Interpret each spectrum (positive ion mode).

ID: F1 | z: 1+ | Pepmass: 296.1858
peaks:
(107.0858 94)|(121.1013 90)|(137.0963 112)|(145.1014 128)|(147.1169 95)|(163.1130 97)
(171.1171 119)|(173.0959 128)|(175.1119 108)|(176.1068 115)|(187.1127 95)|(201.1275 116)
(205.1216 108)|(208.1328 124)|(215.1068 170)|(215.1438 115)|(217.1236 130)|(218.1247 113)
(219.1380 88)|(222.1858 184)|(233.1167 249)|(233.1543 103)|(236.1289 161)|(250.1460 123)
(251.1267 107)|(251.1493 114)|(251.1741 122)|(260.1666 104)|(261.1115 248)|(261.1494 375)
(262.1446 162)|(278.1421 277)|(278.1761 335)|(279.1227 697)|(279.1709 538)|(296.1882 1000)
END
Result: The ion is C16H26NO4+. (p = 0.93). Retention time: 5.2 min.
Fragment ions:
  107.0858: C8H11+
  121.1013: C9H13+
  137.0963: C9H13O+
  145.1014: C11H13+
  147.1169: C11H15+
  171.1171: C13H15+
  175.1119: C12H15O+
  176.1068: C11H14NO+
  187.1127: C13H15O+
  201.1275: C14H17O+
  205.1216: C13H17O2+
  208.1328: C12H18NO2+
  215.1068: C14H15O2+
  215.1438: C15H19O+
  217.1236: C14H17O2+
  219.1380: C14H19O2+
  222.1858: C14H24NO+
  233.1167: C14H17O3+
  233.1543: C15H21O2+
  236.1289: C13H18NO3+
  261.1494: C16H21O3+
  262.1446: C15H20NO3+
  278.1761: C16H24NO3+
  296.1882: C16H26NO4+ (precursor)

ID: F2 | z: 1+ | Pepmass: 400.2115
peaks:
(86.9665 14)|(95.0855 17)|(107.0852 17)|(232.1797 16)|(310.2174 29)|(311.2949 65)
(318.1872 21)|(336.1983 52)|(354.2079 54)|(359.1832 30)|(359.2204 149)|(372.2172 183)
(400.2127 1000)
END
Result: Mass differences fit CO to 372.2172. Small ions: 107.0852 C8H11+, 95.0855 C7H11+. Formula: undetermined. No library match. Retention time: 9.9 min.

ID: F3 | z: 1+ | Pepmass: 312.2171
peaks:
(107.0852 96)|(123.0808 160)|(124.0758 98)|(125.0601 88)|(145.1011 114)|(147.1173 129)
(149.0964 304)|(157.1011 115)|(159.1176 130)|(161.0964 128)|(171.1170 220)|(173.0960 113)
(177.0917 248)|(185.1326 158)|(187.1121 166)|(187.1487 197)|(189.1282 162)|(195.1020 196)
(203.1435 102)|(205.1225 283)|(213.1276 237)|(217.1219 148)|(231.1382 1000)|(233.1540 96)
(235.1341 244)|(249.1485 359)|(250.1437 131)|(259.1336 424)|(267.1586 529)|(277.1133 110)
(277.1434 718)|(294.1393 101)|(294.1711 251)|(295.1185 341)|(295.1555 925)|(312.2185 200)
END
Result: The ion is C17H30NO4+. A better scan would help confirm this. (p = 0.96). Retention time: 4.7 min.
Fragment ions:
  107.0852: C8H11+
  123.0808: C8H11O+
  124.0758: C7H10NO+
  125.0601: C7H9O2+
  145.1011: C11H13+
  147.1173: C11H15+
  149.0964: C10H13O+
  157.1011: C12H13+
  159.1176: C12H15+
  161.0964: C11H13O+
  171.1170: C13H15+
  185.1326: C14H17+
  187.1487: C14H19+
  195.1020: C11H15O3+
  203.1435: C14H19O+
  213.1276: C15H17O+
  217.1219: C14H17O2+
  231.1382: C15H19O2+
  233.1540: C15H21O2+
  235.1341: C14H19O3+
  249.1485: C15H21O3+
  250.1437: C14H20NO3+
  267.1586: C15H23O4+
  312.2185: C17H30NO4+ (precursor)

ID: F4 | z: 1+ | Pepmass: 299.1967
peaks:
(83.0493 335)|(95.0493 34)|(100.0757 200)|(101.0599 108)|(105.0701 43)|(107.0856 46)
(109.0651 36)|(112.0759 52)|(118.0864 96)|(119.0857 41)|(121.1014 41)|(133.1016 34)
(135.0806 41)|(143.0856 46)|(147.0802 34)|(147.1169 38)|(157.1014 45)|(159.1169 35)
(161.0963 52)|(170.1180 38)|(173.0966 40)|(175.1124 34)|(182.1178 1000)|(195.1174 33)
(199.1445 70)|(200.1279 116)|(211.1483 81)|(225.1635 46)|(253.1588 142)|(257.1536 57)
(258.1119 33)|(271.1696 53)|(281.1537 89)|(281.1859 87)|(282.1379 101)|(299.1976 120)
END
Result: Ion formula probably C15H27N2O4+. (p = 0.57). Retention time: 5.1 min.
Fragment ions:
  83.0493: C5H7O+
  100.0757: C5H10NO+
  101.0599: C5H9O2+
  105.0701: C8H9+
  107.0856: C8H11+
  112.0759: C6H10NO+
  118.0864: C5H12NO2+
  119.0857: C9H11+
  121.1014: C9H13+
  135.0806: C9H11O+
  143.0856: C11H11+
  157.1014: C12H13+
  161.0963: C11H13O+
  182.1178: C10H16NO2+
  199.1445: C10H19N2O2+
  200.1279: C10H18NO3+
  281.1859: C15H25N2O3+
  299.1976: C15H27N2O4+ (precursor)

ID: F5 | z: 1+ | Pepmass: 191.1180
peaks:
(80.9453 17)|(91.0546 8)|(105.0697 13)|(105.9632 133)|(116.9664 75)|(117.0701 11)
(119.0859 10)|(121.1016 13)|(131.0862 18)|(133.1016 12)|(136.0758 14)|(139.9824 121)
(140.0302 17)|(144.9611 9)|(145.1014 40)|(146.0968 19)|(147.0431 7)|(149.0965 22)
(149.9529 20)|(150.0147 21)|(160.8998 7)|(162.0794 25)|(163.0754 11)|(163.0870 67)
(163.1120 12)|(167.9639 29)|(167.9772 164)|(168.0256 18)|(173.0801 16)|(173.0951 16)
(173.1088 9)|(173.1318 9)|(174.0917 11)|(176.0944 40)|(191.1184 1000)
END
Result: Ion formula probably C11H15N2O+. Retention time: 4.5 min.

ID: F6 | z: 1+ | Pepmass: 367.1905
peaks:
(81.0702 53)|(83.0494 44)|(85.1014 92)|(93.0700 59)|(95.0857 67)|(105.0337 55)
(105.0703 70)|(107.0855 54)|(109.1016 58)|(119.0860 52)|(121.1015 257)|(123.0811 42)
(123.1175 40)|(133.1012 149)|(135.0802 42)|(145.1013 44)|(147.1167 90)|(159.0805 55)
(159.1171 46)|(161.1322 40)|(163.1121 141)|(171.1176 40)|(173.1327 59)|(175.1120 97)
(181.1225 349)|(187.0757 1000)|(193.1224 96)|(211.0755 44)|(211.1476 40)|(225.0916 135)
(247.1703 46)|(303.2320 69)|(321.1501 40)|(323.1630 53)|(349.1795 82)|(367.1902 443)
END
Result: C23H27O4+; most likely C23H26O4 as [M+H]+. No structure assigned. (p = 0.72). Retention time: 9.7 min.
Fragment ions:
  81.0702: C6H9+
  83.0494: C5H7O+
  85.1014: C6H13+
  93.0700: C7H9+
  95.0857: C7H11+
  105.0337: C7H5O+
  105.0703: C8H9+
  107.0855: C8H11+
  109.1016: C8H13+
  119.0860: C9H11+
  121.1015: C9H13+
  123.0811: C8H11O+
  123.1175: C9H15+
  133.1012: C10H13+
  135.0802: C9H11O+
  145.1013: C11H13+
  147.1167: C11H15+
  159.0805: C11H11O+
  159.1171: C12H15+
  163.1121: C11H15O+
  173.1327: C13H17+
  175.1120: C12H15O+
  181.1225: C11H17O2+
  187.0757: C12H11O2+
  193.1224: C12H17O2+
  211.0755: C14H11O2+
  225.0916: C15H13O2+
  247.1703: C16H23O2+
  321.1501: C21H21O3+
  349.1795: C23H25O3+
  367.1902: C23H27O4+ (precursor)

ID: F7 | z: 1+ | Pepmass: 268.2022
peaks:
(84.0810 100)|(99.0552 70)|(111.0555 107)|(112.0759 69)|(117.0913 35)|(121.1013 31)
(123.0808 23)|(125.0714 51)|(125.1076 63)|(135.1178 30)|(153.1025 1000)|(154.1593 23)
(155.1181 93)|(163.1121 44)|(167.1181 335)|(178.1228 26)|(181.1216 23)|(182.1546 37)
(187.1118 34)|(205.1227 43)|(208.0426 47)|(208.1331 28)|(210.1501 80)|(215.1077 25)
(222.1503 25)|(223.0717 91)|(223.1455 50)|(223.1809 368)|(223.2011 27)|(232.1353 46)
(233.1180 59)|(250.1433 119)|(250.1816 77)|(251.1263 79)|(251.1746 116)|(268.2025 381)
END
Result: Ion formula probably C14H26N3O2+. (p = 0.78). Retention time: 4.5 min.
Fragment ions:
  84.0810: C5H10N+
  99.0552: C4H7N2O+
  111.0555: C5H7N2O+
  112.0759: C6H10NO+
  125.0714: C6H9N2O+
  125.1076: C7H13N2+
  153.1025: C8H13N2O+
  155.1181: C8H15N2O+
  163.1121: C11H15O+
  167.1181: C9H15N2O+
  210.1501: C12H20NO2+
  223.1809: C13H23N2O+
  268.2025: C14H26N3O2+ (precursor)

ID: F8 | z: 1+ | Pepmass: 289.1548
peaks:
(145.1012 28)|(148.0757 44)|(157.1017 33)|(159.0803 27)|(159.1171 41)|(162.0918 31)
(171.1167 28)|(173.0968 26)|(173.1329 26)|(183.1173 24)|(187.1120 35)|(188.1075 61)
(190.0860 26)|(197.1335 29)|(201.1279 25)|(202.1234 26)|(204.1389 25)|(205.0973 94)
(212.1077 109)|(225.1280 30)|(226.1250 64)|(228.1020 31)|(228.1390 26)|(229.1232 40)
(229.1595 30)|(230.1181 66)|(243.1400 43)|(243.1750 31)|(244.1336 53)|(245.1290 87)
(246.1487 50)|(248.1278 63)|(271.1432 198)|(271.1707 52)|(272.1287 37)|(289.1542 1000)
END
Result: The ion is C16H21N2O3+. (p = 0.99). Retention time: 5.2 min.
Fragment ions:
  145.1012: C11H13+
  148.0757: C9H10NO+
  157.1017: C12H13+
  159.0803: C11H11O+
  159.1171: C12H15+
  162.0918: C10H12NO+
  171.1167: C13H15+
  173.0968: C12H13O+
  173.1329: C13H17+
  183.1173: C14H15+
  187.1120: C13H15O+
  188.1075: C12H14NO+
  190.0860: C11H12NO2+
  197.1335: C15H17+
  201.1279: C14H17O+
  202.1234: C13H16NO+
  204.1389: C13H18NO+
  205.0973: C11H13N2O2+
  212.1077: C14H14NO+
  228.1020: C14H14NO2+
  228.1390: C15H18NO+
  229.1232: C15H17O2+
  230.1181: C14H16NO2+
  244.1336: C15H18NO2+
  245.1290: C14H17N2O2+
  246.1487: C15H20NO2+
  248.1278: C14H18NO3+
  272.1287: C16H18NO3+
  289.1542: C16H21N2O3+ (precursor)

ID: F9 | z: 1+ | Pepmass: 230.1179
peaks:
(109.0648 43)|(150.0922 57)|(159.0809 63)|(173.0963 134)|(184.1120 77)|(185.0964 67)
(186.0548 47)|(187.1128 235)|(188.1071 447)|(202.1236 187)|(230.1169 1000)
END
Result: C14H16NO2+; most likely C14H15NO2 as [M+H]+. No structure assigned. (p = 0.74). Retention time: 4.4 min.
Fragment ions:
  109.0648: C7H9O+
  150.0922: C9H12NO+
  159.0809: C11H11O+
  173.0963: C12H13O+
  184.1120: C13H14N+
  185.0964: C13H13O+
  186.0548: C11H8NO2+
  187.1128: C13H15O+
  188.1071: C12H14NO+
  202.1236: C13H16NO+
  230.1169: C14H16NO2+ (precursor)

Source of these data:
Source given for the study: environmental samples
MS platform: Q Exactive
Sample: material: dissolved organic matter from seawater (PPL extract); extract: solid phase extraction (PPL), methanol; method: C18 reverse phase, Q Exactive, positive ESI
Data set: Lab ETNP 2017 and 2018
